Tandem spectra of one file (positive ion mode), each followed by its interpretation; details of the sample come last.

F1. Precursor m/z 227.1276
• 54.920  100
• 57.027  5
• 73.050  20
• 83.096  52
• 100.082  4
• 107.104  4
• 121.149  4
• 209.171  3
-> Composition C12H19O4+; not identified further. This scan alone may not settle the call. Much of the strong signal is not assigned to this ion. Eluted at 2894 s.

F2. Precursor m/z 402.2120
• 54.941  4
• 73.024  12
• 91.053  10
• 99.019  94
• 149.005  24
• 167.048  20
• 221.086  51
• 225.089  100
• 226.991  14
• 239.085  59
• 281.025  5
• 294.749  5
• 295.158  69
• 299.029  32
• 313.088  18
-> Likely siloxane background ion. This scan alone may not settle the call. Eluted at 2894 s.

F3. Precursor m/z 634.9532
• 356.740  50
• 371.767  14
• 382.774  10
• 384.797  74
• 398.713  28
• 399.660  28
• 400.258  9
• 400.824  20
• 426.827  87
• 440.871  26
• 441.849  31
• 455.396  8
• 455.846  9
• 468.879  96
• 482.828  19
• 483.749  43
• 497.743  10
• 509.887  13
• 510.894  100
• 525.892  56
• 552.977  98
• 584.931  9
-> Likely inorganic or metal-containing ion. Eluted at 2894 s.

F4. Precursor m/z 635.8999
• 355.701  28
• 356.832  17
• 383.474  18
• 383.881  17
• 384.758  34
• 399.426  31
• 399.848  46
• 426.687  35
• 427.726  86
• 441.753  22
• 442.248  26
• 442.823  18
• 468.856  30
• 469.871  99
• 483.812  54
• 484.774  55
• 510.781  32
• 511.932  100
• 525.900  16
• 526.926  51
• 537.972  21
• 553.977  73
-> Likely inorganic or metal-containing ion. Eluted at 2894 s.

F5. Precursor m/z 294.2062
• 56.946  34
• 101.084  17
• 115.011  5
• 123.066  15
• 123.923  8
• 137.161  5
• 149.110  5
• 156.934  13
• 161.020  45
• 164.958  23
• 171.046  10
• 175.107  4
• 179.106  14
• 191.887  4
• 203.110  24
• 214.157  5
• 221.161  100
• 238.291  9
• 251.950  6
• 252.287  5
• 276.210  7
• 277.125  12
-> Tentative composition C17H28NO3+. Much of the strong signal is not assigned to this ion. Eluted at 2894 s.

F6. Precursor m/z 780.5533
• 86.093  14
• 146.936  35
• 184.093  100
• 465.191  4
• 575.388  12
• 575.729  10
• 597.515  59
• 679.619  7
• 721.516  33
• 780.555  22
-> Tentative composition C44H79NO8P+. Eluted at 2894 s.

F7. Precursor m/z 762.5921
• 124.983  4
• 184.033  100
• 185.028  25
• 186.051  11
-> Tentative composition C42H83NO8P+. What was isolated is the M+2 isotope of that ion. Eluted at 2894 s.

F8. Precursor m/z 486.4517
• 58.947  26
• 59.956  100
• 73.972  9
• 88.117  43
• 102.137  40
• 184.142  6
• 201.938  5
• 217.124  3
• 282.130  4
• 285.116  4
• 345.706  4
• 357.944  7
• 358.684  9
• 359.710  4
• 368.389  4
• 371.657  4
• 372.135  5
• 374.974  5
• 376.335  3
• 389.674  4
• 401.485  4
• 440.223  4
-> Tentative composition C29H60NO4+. Much of the strong signal is not assigned to this ion. Eluted at 2894 s.

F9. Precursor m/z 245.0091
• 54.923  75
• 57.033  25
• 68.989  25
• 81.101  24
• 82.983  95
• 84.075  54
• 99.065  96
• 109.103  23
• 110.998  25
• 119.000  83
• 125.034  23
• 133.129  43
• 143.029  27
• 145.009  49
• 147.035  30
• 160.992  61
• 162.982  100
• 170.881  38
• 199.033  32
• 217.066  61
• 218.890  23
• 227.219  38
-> Not annotated. Eluted at 2894 s.

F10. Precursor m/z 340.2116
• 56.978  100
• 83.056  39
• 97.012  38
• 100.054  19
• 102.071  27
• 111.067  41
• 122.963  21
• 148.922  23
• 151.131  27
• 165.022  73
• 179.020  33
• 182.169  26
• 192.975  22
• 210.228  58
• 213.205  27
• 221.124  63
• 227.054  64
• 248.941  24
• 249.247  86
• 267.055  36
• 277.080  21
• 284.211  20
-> Tentative composition C18H30NO5+. Eluted at 2895 s.

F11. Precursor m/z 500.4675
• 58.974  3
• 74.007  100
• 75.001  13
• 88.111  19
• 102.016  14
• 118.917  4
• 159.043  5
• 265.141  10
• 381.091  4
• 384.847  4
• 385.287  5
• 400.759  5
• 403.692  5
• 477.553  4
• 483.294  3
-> Tentative composition C30H62NO4+. Much of the strong signal is not assigned to this ion. Eluted at 2895 s.

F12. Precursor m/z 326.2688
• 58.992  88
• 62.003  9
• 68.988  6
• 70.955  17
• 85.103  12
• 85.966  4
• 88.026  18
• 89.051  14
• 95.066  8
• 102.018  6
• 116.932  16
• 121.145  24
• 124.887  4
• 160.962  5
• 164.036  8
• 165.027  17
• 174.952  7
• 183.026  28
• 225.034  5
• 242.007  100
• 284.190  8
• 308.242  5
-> Tentative composition C19H36NO3+. Much of the strong signal is not assigned to this ion. Eluted at 2895 s.

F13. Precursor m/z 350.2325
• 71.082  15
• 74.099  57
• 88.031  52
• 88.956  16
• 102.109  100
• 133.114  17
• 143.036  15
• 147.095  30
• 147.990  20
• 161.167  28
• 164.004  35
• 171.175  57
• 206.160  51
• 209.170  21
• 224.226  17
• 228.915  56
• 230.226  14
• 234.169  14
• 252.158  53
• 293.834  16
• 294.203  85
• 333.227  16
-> Tentative composition C20H32NO4+. Much of the strong signal is not assigned to this ion. Eluted at 2895 s.

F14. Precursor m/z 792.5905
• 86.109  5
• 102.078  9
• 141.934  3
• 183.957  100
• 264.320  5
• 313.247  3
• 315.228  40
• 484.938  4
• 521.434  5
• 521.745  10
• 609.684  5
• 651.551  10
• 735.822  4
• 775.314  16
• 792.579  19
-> Tentative composition C46H83NO7P+. Eluted at 2895 s.

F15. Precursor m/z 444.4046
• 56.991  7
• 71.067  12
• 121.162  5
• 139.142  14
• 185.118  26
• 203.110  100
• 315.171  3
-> Composition C26H54NO4+; not identified further. This scan alone may not settle the call. Much of the strong signal is not assigned to this ion. Eluted at 2895 s.

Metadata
Source: Homo sapiens
Instrument: Orbitrap Eclipse
Material: plasma (NIST SRM 1950 reference material)
Method: MS/MS in quadrupole linear ion trap
Study: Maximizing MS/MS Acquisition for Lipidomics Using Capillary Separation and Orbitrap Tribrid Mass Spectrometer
